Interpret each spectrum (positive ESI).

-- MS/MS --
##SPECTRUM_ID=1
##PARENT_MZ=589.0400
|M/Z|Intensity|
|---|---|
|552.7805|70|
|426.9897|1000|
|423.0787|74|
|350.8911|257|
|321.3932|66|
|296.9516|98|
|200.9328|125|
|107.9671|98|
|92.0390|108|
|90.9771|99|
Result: No annotation. tR 224 s.

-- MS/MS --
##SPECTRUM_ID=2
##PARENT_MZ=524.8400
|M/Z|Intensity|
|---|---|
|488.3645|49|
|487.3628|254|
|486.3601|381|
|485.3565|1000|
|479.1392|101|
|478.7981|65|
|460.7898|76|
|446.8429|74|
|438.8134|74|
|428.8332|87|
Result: Reads as inorganic or metal-containing ion. A better scan would help confirm this. tR 200 s.

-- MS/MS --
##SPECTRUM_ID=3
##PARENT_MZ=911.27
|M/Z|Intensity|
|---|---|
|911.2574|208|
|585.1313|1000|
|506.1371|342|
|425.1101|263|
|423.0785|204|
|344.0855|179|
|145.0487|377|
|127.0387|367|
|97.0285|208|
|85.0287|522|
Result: Fragments with one fitting formula: 97.0285 C5H5O2+, 85.0287 C4H5O2+. tR 181 s.

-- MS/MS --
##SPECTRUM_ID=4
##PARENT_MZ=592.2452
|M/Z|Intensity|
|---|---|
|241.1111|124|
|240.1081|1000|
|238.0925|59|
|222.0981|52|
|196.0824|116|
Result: Not annotated. tR 184 s.

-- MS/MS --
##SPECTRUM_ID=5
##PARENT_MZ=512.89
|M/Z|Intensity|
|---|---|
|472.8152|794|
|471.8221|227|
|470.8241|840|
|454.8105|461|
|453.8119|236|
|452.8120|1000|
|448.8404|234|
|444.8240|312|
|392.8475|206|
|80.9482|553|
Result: Reads as inorganic or metal-containing ion. tR 209 s.

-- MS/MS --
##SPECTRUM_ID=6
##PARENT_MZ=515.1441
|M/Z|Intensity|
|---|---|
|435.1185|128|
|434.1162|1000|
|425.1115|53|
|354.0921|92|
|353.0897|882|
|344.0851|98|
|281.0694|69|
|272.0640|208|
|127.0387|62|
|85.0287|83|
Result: Fragments with one fitting formula: 85.0287 C4H5O2+. tR 188 s.

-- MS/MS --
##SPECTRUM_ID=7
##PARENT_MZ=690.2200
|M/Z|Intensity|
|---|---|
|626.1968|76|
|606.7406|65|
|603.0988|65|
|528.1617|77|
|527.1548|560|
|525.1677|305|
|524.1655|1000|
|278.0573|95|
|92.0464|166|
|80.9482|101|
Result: Not annotated. tR 202 s.

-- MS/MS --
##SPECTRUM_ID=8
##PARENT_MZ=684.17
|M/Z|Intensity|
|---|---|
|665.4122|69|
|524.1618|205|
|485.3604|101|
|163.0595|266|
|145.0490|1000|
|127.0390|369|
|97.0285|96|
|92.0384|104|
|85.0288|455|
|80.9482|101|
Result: Fragments with one fitting formula: 97.0285 C5H5O2+, 85.0288 C4H5O2+. tR 186 s.

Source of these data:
Organism or sample type: Nostoc punctiforme
Acquired on: Q Exactive
Preparation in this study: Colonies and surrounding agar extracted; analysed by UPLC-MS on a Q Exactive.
Run details: strain: ATCC 29133 (PCC 73102); genotype: pks2 knockout; extract: colony and surrounding agar
Study: Nostoc punctiforme ATCC 29133
Repository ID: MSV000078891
